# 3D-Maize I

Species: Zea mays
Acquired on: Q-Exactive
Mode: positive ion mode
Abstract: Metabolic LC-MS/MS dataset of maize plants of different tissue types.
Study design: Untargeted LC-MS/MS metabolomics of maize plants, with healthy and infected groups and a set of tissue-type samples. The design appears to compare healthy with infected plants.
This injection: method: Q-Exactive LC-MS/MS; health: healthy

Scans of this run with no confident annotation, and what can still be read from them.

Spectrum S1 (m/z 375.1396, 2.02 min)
178.0498 -> 100 = C9H8NO3+
231.0110 -> 21
147.0440 -> 20 = C9H7O2+
196.0635 -> 20 = C12H8N2O+•
169.0284 -> 12
179.0531 -> 11
150.0550 -> 11 = C8H8NO2+
Tentatively HMBOA + O-Hex, COc1ccc2c(c1)OC(OC1OC(CO)C(O)C(O)C1O)C(=O)N2 or a related isomer (C15H19NO9, [M+NH4]+). Estimated probability 0.70.
Ranked candidates for C15H19NO9 [M+NH4]+: HMBOA + O-Hex, COc1ccc2c(c1)OC(OC1OC(CO)C(O)C(O)C1O)C(=O)N2 0.70; CON1C(=O)C(OC2OC(CO)C(O)C(O)C2O)Oc2ccccc21 0.05; COc1ccc2c(c1)OC(C1OC(CO)C(O)C(O)C1O)C(=O)N2O 0.04; not listed 0.21

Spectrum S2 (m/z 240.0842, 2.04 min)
172.0968 -> 100 = C8H14NO3+
87.0446 -> 64 = C4H7O2+
158.0834 -> 24
224.0553 -> 15
196.0606 -> 14
178.0499 -> 14
173.1001 -> 11
240.0839 -> 10 = precursor
181.0371 -> 8
117.0701 -> 6 = C9H9+
177.0072 -> 6
137.0489 -> 5
158.9984 -> 4
194.9464 -> 4
217.9628 -> 4
86.0614 -> 4
153.0567 -> 3
177.0937 -> 3
Likely formula C9H15NO5 ([M+Na]+, ion C9H15NNaO5+). Another ion of the same compound would help confirm this. Estimated probability 0.76.

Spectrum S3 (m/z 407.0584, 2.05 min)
199.0365 -> 100 = C10H8NaO3+
177.0546 -> 79 = C10H9O3+
231.0110 -> 41 = C6H8NaO8+
145.0283 -> 30 = C9H5O2+
227.1280 -> 15
209.1173 -> 14
200.0398 -> 13
85.0654 -> 11 = C5H9O+
191.1066 -> 9 = C12H15O2+
178.0582 -> 9
131.0872 -> 7
117.0339 -> 5 = C8H5O+
149.0983 -> 4
210.1236 -> 4
146.0336 -> 4
232.0183 -> 3
228.1351 -> 3
167.1090 -> 3
Tentatively 2-Feruloylhydroxycitric acid, COc1cc(C=CC(=O)OC(C(=O)O)C(O)(CC(=O)O)C(=O)O)ccc1O or a related isomer (C16H16O11, [M+Na]+). Estimated probability 0.51.
Ranked candidates for C16H16O11 [M+Na]+: 2-Feruloylhydroxycitric acid, COc1cc(C=CC(=O)OC(C(=O)O)C(O)(CC(=O)O)C(=O)O)ccc1O 0.38; not listed 0.62

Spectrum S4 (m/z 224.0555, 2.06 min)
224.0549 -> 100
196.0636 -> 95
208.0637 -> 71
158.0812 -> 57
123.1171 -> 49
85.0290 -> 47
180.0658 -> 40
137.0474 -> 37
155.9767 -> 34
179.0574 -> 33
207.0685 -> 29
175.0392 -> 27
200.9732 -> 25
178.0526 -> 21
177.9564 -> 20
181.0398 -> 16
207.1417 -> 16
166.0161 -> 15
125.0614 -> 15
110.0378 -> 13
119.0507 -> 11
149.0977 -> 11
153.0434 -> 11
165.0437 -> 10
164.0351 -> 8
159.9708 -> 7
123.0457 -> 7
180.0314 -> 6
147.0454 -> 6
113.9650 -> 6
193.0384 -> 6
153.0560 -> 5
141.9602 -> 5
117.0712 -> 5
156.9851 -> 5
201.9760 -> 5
The ion is C10H10NO5+. This scan alone may not settle the call.

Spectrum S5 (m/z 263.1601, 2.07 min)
158.0812 -> 100 = C7H12NO3+
172.0970 -> 23 = C8H14NO3+
87.0447 -> 16 = C4H7O2+
115.0405 -> 10
159.0843 -> 9
86.0614 -> 7
175.0782 -> 5
135.0816 -> 5 = C9H11O+
Best ion formula, uncertain: C11H23N2O5+. Estimated probability 0.66.

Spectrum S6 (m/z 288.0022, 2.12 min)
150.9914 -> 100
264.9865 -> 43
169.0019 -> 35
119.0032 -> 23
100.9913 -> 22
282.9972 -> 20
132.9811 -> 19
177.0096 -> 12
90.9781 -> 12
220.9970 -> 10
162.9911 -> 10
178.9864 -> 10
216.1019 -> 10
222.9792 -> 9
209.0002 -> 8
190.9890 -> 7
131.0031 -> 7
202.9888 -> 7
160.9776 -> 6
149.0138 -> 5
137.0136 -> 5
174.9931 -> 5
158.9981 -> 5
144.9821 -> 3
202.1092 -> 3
Reads as calcium adduct ion (CaC9H9N2O5Na+). Estimated probability 0.73.

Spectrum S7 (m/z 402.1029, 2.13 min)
177.0547 -> 100 = C10H9O3+
145.0284 -> 27 = C9H5O2+
178.0581 -> 12
Likely formula C16H16O11 ([M+NH4]+, ion C16H20NO11+). Estimated probability 0.85.
Ranked candidates for C16H16O11 [M+NH4]+: 2-Feruloylhydroxycitric acid, COc1cc(C=CC(=O)OC(C(=O)O)C(O)(CC(=O)O)C(=O)O)ccc1O 0.30; not listed 0.70

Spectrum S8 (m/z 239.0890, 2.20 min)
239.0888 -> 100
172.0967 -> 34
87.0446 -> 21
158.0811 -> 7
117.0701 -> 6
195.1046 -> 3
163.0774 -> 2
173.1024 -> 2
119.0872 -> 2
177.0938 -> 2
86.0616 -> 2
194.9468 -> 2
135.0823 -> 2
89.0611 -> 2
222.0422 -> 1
The ion is C10H16NaO5+. Another ion of the same compound would help confirm this.

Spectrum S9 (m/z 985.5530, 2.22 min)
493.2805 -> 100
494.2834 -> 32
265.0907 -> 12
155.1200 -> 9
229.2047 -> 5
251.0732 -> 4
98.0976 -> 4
Best ion formula, uncertain: C56H73N8O8+. Estimated probability 0.62.

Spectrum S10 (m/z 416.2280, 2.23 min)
216.1231 -> 100 = C10H18NO4+
416.2276 -> 73 = precursor
202.1073 -> 67 = C9H16NO4+
208.0638 -> 48
123.1171 -> 34 = C9H15+
159.0653 -> 24 = C7H11O4+
145.0512 -> 17
155.0726 -> 16 = C11H9N+•
84.0822 -> 13
102.0928 -> 12
217.1302 -> 12
115.0404 -> 11
81.0711 -> 6
227.0951 -> 6
124.1215 -> 5
177.0564 -> 5
203.1137 -> 4
99.0447 -> 4 = C5H7O2+
161.0610 -> 4
178.0517 -> 4
242.1410 -> 3
209.0646 -> 3
Likely formula C20H33NO8 ([M+H]+, ion C20H34NO8+). This scan alone may not settle the call. Estimated probability 0.89.

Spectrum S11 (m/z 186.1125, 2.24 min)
101.0601 -> 100 = C5H9O2+
87.0446 -> 35 = C4H7O2+
186.1124 -> 33 = precursor
163.9402 -> 12
84.0450 -> 10 = C4H6NO+
88.0230 -> 10
181.9508 -> 10
123.9455 -> 8
102.0636 -> 6
128.9507 -> 6
105.9364 -> 5
90.9492 -> 5
146.9633 -> 5
135.9469 -> 4
155.0723 -> 4
84.9611 -> 4
85.0299 -> 4
153.9580 -> 3
86.0615 -> 3
Best ion formula, uncertain: C9H16NO3+. Estimated probability 0.78.

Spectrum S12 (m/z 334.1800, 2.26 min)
120.0577 -> 100 = C5H11ClN+
122.0547 -> 26
123.1171 -> 22 = C9H15+
334.1779 -> 18 = precursor
121.0613 -> 6
81.0705 -> 5 = C6H9+
115.0406 -> 3
288.0342 -> 3
Likely formula C16H28ClNO4 ([M+H]+, ion C16H29ClNO4+). Estimated probability 0.76.
Ranked candidates for C16H28ClNO4 [M+H]+: CC1(C)CC(OC(=O)CCCC(=O)O)CC(C)(C)N1CCCl (in silico) 0.14; not listed 0.86

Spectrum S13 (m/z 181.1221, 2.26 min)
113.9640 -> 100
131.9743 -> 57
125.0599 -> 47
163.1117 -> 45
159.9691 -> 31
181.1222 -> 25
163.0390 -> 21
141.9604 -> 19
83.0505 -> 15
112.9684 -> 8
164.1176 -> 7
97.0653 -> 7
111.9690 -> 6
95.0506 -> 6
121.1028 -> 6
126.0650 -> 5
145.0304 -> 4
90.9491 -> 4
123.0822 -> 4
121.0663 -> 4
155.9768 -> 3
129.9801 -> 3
The ion is C11H17O2+. This scan alone may not settle the call. Some main peaks are unassigned, so the spectrum may be mixed.

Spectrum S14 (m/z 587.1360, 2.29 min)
569.1270 -> 100 = C26H26NaO13+
209.0810 -> 98 = C11H13O4+
587.1387 -> 81 = precursor
177.0550 -> 42 = C10H9O3+
570.1390 -> 38
181.0886 -> 27
149.0615 -> 26
210.0857 -> 18
497.1145 -> 11
551.1246 -> 11
479.1008 -> 11
191.0724 -> 9
121.0658 -> 8 = C8H9O+
533.1182 -> 8
163.0770 -> 7
193.0884 -> 7
153.0916 -> 7 = C9H13O2+
491.0973 -> 6
509.1178 -> 6
461.1021 -> 6
93.0345 -> 6 = C6H5O+
300.0604 -> 6
98.1031 -> 5
Tentatively Apigenin 6-C-glucoside 8-C-arabinoside, O=c1cc(-c2ccc(O)cc2)oc2c(C3OC(CO)C(O)C3O)c(O)c(C3OC(CO)C(O)C(O)C3O)c(O)c12 or a related isomer (C26H28O14, [M+Na]+). This scan alone may not settle the call. Estimated probability 0.68.
Ranked candidates for C26H28O14 [M+Na]+: Schaftoside, O=c1cc(-c2ccc(O)cc2)oc2c(C3OCC(O)C(O)C3O)c(O)c(C3OC(CO)C(O)C(O)C3O)c(O)c12 0.07; Isoschaftoside, O=c1cc(-c2ccc(O)cc2)oc2c(C3OC(CO)C(O)C(O)C3O)c(O)c(C3OCC(O)C(O)C3O)c(O)c12 0.06; Apigenin 6-C-glucoside 8-C-arabinoside, O=c1cc(-c2ccc(O)cc2)oc2c(C3OC(CO)C(O)C3O)c(O)c(C3OC(CO)C(O)C(O)C3O)c(O)c12 0.05; COc1ccc(-c2cc(=O)c3c(O)c(C4OCC(O)C(O)C4O)c(O)c(C4OCC(O)C(O)C4O)c3o2)cc1O 0.03; not listed 0.79

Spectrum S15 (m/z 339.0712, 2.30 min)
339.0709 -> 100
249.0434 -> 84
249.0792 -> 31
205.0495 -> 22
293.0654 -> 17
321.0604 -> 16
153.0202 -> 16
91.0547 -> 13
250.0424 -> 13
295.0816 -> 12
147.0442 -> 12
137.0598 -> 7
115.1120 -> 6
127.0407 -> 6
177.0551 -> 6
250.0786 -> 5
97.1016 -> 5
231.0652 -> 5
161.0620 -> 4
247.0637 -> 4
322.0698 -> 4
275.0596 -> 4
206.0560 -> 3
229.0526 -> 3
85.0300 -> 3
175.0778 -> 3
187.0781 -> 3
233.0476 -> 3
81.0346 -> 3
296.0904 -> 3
The ion is C15H15O9+. This scan alone may not settle the call.

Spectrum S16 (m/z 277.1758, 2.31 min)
172.0968 -> 100 = C8H14NO3+
87.0446 -> 53 = C4H7O2+
158.0813 -> 20 = C7H12NO3+
173.1026 -> 11
149.0254 -> 5
86.0614 -> 4
232.1218 -> 3
172.0763 -> 3
Best ion formula, uncertain: C12H25N2O5+. Estimated probability 0.90.
